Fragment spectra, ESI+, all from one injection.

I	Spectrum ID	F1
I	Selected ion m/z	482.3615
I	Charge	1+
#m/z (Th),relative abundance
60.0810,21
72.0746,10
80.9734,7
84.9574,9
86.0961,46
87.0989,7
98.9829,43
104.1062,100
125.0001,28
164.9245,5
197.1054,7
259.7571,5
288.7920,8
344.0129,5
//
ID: Likely formula C24H52NO6P ([M+H]+, ion C24H53NO6P+). Likely class: Glycerophospholipids. Eluted at 893 s.
Peak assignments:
60.0810 C3H10N+
80.9734 H2O3P+
86.0961 C5H12N+
98.9829 H4O4P+
104.1062 C5H14NO+
125.0001 C2H6O4P+

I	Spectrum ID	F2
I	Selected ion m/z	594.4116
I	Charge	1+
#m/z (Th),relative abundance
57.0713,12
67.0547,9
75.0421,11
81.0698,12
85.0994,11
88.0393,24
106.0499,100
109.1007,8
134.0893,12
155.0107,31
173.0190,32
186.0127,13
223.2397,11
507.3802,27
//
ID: Ion formula probably C30H61NO8P+. Likely class: Glycerophospholipids. Eluted at 893 s.
Peak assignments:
67.0547 C5H7+
81.0698 C6H9+
88.0393 C3H6NO2+
106.0499 C3H8NO3+
109.1007 C8H13+
155.0107 C3H8O5P+
507.3802 C27H56O6P+ (loss of C3H5NO2)

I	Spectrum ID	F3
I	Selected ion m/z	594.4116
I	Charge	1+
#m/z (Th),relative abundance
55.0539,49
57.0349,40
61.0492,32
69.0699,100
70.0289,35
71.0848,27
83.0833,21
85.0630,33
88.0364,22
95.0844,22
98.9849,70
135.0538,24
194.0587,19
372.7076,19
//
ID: Ion formula probably C30H61NO8P+. Eluted at 893 s.

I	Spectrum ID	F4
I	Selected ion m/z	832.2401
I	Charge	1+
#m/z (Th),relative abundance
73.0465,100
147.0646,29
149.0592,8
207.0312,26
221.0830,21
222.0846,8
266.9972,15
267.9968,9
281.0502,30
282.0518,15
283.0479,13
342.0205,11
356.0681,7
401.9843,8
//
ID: Reads as siloxane background ion. Eluted at 893 s.

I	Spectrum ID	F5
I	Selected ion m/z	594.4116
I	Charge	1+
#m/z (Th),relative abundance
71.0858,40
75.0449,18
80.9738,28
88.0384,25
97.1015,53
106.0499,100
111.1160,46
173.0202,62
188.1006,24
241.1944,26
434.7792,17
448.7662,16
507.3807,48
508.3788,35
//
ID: Ion formula probably C30H61NO8P+. Likely class: Glycerophospholipids. Eluted at 894 s.
Peak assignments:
71.0858 C5H11+
80.9738 H2O3P+
88.0384 C3H6NO2+
97.1015 C7H13+
106.0499 C3H8NO3+
111.1160 C8H15+
173.0202 C3H10O6P+
241.1944 C18H25+
507.3807 C27H56O6P+ (loss of C3H5NO2)

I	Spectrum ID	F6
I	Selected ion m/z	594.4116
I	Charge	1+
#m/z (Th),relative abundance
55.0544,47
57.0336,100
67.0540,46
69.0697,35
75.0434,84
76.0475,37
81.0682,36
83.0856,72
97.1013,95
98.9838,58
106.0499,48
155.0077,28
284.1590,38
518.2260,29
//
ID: Ion formula probably C30H61NO8P+. A better scan would help confirm this. Eluted at 894 s.
Peak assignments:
55.0544 C4H7+
57.0336 C3H5O+
67.0540 C5H7+
69.0697 C5H9+
75.0434 C3H7O2+
83.0856 C6H11+
97.1013 C7H13+
98.9838 H4O4P+
106.0499 C3H8NO3+

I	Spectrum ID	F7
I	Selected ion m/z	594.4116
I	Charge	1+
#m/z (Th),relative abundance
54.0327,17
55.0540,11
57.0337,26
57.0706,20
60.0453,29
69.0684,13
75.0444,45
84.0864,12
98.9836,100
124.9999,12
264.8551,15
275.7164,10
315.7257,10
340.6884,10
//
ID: A weak lead: PE 25:0, C30H60NO8P, [M+H]+. Eluted at 894 s.
Peak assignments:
54.0327 C3H4N+
55.0540 C4H7+
57.0337 C3H5O+
57.0706 C4H9+
75.0444 C3H7O2+
98.9836 H4O4P+
124.9999 C2H6O4P+

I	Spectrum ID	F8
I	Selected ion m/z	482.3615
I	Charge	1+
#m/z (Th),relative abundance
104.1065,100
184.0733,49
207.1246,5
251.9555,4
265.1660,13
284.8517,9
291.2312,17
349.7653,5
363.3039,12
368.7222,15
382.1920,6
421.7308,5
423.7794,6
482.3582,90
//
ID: Likely the lipid LPC O-16:0 (C24H52NO6P, [M+H]+). A better scan would help confirm this. Eluted at 894 s.
Peak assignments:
104.1065 C5H14NO+
184.0733 C5H15NO4P+
482.3582 precursor

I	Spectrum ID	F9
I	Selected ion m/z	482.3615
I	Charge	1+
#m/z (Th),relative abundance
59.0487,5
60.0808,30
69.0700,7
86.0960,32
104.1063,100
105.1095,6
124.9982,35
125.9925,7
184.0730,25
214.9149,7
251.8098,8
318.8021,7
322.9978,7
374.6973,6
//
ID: Likely the lipid LPC O-16:0 (C24H52NO6P, [M+H]+). A better scan would help confirm this. Eluted at 894 s.
Peak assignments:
59.0487 C3H7O+
60.0808 C3H10N+
69.0700 C5H9+
86.0960 C5H12N+
104.1063 C5H14NO+
184.0730 C5H15NO4P+

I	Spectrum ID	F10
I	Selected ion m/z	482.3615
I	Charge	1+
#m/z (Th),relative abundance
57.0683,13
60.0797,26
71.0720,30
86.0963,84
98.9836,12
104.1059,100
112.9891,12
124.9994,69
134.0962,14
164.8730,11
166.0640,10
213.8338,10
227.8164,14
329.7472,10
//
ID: Likely formula C24H52NO6P ([M+H]+, ion C24H53NO6P+). Likely class: Glycerophospholipids. Eluted at 894 s.
Peak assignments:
60.0797 C3H10N+
86.0963 C5H12N+
98.9836 H4O4P+
104.1059 C5H14NO+
124.9994 C2H6O4P+
134.0962 C9H12N+

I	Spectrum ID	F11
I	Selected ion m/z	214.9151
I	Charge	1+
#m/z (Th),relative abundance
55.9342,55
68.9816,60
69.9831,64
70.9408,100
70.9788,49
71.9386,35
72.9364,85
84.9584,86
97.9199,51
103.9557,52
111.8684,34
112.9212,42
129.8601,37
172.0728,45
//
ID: Reads as inorganic or metal-containing ion. Eluted at 894 s.

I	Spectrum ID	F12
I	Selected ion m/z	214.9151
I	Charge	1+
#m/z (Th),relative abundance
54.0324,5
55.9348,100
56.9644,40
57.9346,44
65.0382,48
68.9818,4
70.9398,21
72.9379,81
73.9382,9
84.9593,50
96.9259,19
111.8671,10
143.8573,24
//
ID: Reads as inorganic or metal-containing ion. Eluted at 894 s.

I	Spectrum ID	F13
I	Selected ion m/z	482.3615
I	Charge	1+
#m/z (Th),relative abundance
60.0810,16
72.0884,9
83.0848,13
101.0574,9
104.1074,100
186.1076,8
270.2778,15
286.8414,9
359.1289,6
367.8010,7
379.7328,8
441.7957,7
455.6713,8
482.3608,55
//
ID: Likely the lipid LPC O-16:0 (C24H52NO6P, [M+H]+). A better scan would help confirm this. Eluted at 895 s.
Peak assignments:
60.0810 C3H10N+
83.0848 C6H11+
104.1074 C5H14NO+
270.2778 C17H36NO+
482.3608 precursor

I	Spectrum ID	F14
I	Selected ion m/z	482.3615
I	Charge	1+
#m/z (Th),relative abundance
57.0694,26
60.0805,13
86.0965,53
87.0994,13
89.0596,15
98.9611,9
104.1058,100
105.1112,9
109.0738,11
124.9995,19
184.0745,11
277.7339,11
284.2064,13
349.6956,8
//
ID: Likely formula C24H52NO6P ([M+H]+, ion C24H53NO6P+). Eluted at 895 s.
Peak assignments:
57.0694 C4H9+
60.0805 C3H10N+
86.0965 C5H12N+
104.1058 C5H14NO+
124.9995 C2H6O4P+

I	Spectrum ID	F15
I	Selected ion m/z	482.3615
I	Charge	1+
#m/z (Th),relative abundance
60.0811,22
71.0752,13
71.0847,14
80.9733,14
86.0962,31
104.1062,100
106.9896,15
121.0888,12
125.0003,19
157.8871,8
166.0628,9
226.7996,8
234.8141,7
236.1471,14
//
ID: Likely the lipid LPC O-16:0 (C24H52NO6P, [M+H]+). A better scan would help confirm this. Eluted at 895 s.
Peak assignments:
60.0811 C3H10N+
71.0847 C5H11+
80.9733 H2O3P+
86.0962 C5H12N+
104.1062 C5H14NO+
106.9896 C2H4O3P+
121.0888 C8H11N+•
125.0003 C2H6O4P+
166.0628 C5H13NO3P+

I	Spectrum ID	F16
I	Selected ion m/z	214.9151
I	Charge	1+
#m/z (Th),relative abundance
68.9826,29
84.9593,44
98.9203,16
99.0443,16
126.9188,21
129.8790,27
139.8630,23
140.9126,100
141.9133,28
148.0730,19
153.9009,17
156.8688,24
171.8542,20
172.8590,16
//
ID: Reads as inorganic or metal-containing ion. Eluted at 895 s.

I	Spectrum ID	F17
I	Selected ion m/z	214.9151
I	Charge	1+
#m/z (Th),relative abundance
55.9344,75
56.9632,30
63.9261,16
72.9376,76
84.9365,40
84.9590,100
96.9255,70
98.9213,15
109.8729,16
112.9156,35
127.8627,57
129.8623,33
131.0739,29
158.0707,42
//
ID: Reads as inorganic or metal-containing ion. Eluted at 895 s.

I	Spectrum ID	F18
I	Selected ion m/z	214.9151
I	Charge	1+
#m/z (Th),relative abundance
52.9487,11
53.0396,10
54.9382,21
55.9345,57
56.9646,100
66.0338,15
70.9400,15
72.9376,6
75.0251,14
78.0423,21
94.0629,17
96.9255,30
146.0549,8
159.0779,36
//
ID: Reads as inorganic or metal-containing ion. A better scan would help confirm this. Eluted at 895 s.

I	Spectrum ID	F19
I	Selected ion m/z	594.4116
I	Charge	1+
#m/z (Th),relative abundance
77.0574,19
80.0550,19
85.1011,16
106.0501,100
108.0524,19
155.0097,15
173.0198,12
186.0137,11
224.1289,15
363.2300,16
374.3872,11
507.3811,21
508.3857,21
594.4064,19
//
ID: Ion formula probably C30H61NO8P+. Likely class: Glycerophospholipids. Eluted at 895 s.
Peak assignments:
85.1011 C6H13+
106.0501 C3H8NO3+
155.0097 C3H8O5P+
173.0198 C3H10O6P+
363.2300 C18H36O5P+
507.3811 C27H56O6P+ (loss of C3H5NO2)
594.4064 precursor

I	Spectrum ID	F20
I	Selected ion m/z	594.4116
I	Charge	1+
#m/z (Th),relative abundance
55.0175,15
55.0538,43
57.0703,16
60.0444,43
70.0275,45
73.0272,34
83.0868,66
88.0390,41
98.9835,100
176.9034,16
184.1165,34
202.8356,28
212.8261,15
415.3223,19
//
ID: Ion formula probably C30H61NO8P+. A better scan would help confirm this. Eluted at 896 s.
Peak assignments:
55.0175 C3H3O+
55.0538 C4H7+
57.0703 C4H9+
98.9835 H4O4P+

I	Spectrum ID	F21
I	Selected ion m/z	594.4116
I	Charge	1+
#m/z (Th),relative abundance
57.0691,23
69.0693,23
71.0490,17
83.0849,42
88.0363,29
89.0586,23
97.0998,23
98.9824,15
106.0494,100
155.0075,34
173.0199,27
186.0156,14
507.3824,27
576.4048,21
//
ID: Ion formula probably C30H61NO8P+. Likely class: Glycerophospholipids. Eluted at 896 s.
Peak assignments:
57.0691 C4H9+
69.0693 C5H9+
71.0490 C4H7O+
83.0849 C6H11+
106.0494 C3H8NO3+
173.0199 C3H10O6P+
186.0156 C3H9NO6P+

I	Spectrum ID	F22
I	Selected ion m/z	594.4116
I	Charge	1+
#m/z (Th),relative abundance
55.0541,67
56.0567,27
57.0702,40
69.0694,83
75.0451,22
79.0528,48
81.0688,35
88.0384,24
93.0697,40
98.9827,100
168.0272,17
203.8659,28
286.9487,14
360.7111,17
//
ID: Ion formula probably C30H61NO8P+. A better scan would help confirm this. Eluted at 896 s.

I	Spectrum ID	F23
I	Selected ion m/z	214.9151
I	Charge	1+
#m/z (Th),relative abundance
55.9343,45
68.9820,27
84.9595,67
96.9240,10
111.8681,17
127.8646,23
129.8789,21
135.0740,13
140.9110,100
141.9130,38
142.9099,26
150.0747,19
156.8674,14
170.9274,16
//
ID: Reads as inorganic or metal-containing ion. Eluted at 896 s.

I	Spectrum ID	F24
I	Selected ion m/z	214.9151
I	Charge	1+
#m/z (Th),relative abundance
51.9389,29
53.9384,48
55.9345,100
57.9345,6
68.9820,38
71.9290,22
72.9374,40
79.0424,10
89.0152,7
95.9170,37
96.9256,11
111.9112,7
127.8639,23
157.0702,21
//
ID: Reads as inorganic or metal-containing ion. Eluted at 896 s.

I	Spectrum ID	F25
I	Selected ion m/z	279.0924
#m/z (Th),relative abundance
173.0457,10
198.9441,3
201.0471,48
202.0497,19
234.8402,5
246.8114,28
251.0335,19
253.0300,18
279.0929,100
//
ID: Ion formula probably C18H16OP+. Eluted at 897 s.

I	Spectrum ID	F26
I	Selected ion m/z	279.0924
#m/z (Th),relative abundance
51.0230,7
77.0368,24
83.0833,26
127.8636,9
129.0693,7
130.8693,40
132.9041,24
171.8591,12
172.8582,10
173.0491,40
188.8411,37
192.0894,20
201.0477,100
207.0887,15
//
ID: Ion formula probably C18H16OP+. Much of the strong signal is not assigned to this ion. Eluted at 897 s.

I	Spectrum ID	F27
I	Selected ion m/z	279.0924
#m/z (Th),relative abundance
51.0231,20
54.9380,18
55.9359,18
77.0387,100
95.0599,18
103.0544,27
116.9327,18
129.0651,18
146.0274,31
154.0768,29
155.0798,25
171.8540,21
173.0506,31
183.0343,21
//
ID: Ion formula probably C18H16OP+. Eluted at 897 s.

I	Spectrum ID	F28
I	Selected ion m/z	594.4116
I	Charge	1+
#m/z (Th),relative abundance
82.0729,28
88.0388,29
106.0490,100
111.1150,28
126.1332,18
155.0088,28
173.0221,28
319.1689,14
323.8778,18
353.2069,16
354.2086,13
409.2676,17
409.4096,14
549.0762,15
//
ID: A weak lead: LPS O-24:1, C30H60NO8P, [M+H]+. Eluted at 897 s.

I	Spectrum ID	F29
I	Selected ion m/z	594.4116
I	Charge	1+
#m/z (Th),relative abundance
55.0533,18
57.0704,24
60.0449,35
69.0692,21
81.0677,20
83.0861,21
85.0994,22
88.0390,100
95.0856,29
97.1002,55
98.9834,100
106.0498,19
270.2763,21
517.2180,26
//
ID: A weak lead: LPS O-24:1, C30H60NO8P, [M+H]+. Eluted at 897 s.
Peak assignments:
55.0533 C4H7+
57.0704 C4H9+
60.0449 C2H6NO+
69.0692 C5H9+
83.0861 C6H11+
88.0390 C3H6NO2+
95.0856 C7H11+
97.1002 C7H13+
98.9834 H4O4P+
106.0498 C3H8NO3+

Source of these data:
Organism: Tunicata
MS platform: 6545 Q-TOF LC/MS
Study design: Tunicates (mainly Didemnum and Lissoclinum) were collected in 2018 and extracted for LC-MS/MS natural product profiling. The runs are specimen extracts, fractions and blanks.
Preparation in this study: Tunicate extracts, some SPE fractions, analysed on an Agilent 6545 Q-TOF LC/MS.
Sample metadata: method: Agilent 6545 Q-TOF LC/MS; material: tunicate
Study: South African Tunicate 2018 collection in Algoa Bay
